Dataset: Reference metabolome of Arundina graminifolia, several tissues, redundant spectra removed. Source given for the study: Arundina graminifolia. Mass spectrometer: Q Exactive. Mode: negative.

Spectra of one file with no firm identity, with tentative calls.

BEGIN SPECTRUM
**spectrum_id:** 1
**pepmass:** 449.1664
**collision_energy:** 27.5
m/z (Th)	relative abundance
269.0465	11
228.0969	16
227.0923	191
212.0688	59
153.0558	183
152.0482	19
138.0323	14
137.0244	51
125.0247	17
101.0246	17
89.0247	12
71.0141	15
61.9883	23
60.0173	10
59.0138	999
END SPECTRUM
Tentatively COc1cc(CC(O)CO)cc(OC)c1OC1OC(CO)C(O)C(O)C1O or a related isomer (C17H26O10, [M+CH3COO]-).
Ranked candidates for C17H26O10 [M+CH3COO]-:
  COc1cc(CC(O)CO)cc(OC)c1OC1OC(CO)C(O)C(O)C1O, p=56%
  none of these, p=44%

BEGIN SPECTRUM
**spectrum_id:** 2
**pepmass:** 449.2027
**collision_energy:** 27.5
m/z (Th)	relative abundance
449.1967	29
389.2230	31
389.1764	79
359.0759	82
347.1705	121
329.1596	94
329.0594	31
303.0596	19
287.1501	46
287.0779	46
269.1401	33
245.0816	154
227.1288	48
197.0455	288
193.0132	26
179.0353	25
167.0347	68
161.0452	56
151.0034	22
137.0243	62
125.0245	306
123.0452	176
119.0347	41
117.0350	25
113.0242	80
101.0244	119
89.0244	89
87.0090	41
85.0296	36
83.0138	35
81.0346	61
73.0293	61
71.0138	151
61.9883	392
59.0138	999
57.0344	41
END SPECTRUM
Best ion formula, uncertain: C20H33O11-.

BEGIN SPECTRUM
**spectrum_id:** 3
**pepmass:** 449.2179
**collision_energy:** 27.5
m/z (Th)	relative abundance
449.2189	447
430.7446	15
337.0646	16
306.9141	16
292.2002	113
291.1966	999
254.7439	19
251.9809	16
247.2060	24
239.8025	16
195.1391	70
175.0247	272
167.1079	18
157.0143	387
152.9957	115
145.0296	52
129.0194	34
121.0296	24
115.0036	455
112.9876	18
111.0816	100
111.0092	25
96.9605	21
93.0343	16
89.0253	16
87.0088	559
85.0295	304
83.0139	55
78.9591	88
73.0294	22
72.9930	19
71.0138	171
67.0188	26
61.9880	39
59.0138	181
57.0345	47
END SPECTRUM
Peaks explained: 291.1966 C18H27O3-, 87.0088 C3H3O3-. Best ion formula, uncertain: C24H33O8-.

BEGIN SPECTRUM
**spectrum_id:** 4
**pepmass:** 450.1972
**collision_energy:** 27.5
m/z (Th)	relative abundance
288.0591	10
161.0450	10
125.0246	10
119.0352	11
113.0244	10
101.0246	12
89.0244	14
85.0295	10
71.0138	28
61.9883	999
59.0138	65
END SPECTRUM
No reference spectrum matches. Tentative formulas, best first: C19H32NO11- (91% of fragment height). By mass alone: 59.0138 C2H3O2-.

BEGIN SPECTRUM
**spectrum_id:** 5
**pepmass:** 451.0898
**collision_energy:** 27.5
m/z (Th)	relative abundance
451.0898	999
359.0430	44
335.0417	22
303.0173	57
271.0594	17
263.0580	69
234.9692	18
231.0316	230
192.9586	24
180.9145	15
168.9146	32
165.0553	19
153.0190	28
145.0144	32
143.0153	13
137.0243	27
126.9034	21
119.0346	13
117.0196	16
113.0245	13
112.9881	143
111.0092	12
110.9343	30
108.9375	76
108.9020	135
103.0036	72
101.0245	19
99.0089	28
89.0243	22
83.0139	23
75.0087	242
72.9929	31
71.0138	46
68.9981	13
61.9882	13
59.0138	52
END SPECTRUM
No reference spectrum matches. Tentative formulas, best first: C21H15N4O8- (73% of fragment height). By mass alone: 103.0036 C3H3O4-, 75.0087 C2H3O3-, 59.0138 C2H3O2-.

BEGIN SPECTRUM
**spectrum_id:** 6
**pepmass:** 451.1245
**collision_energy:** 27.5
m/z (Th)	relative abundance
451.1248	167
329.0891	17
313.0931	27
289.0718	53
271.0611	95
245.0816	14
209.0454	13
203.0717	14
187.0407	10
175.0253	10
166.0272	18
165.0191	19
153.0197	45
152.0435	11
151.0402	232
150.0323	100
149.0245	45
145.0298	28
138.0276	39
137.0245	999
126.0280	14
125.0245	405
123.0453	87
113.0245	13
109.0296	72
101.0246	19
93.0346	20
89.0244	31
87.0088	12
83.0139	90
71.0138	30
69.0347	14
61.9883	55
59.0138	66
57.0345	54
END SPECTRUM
Main product ions: 137.0245 C7H5O3-, 125.0245 C6H5O3-. Tentatively Catechin 3-O-glucose, OCC1OC(OC2Cc3c(O)cc(O)cc3OC2c2ccc(O)c(O)c2)C(O)C(O)C1O or a related isomer (C21H24O11, [M-H]-). Class: Flavonoids.
Ranked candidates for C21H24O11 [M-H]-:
  Catechin 3-O-glucose, OCC1OC(OC2Cc3c(O)cc(O)cc3OC2c2ccc(O)c(O)c2)C(O)C(O)C1O, p=52%
  OCC1OC(CO)(OC2Cc3c(O)cc(O)cc3OC2c2ccc(O)c(O)c2)C(O)C1O, p=3%
  none of these, p=45%

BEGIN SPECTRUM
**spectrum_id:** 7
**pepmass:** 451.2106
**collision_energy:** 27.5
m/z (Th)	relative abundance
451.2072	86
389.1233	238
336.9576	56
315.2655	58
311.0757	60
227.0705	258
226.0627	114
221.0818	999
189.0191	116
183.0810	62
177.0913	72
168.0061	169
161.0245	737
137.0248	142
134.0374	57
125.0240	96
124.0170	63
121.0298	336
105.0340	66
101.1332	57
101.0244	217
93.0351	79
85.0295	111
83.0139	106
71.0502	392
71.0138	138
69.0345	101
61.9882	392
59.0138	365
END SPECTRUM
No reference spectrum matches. No confident formula. By mass alone: 101.0244 C4H5O3-, 71.0502 C4H7O-, 59.0138 C2H3O2-.

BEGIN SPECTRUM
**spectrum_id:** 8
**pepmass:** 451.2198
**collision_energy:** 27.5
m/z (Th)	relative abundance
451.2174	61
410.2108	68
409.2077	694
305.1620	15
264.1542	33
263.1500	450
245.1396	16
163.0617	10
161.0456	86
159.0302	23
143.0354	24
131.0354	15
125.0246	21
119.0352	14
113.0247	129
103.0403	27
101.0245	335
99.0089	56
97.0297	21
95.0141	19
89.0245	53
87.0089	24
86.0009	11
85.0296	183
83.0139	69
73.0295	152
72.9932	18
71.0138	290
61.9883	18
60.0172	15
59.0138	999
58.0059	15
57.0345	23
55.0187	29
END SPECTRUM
Assigned ions: 409.2077 C18H33O10-, 263.1500 C12H23O6-, 59.0138 C2H3O2-. C20H35O11-; most likely C20H36O11 as [M-H]-. No structure assigned.
Ranked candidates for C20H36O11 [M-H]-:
  C=CC(CCCCC)OC1OC(COC2OC(CO)C(O)C(O)C2O)C(O)C(O)C1O, p=6%
  CCC=CCCCCOC1OC(COC2OC(CO)C(O)C(O)C2O)C(O)C(O)C1O (in silico), p=5%
  C=CC(CCCCC)OC1OC(CO)C(O)C(O)C1OC1OC(CO)C(O)C(O)C1O, p=4%
  none of these, p=85%
